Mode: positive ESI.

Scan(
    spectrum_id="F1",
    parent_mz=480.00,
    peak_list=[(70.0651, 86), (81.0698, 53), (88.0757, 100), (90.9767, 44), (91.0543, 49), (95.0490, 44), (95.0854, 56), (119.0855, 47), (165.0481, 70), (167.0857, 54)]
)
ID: Reads as metal adduct ion. A better scan would help confirm this. It comes off at 997 s.

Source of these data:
Organism listed for the study: Water
Method: in-house method, reversed-phase LC-HRMS
Material: drinking water passive sampler extract
Keywords: Network
Accession: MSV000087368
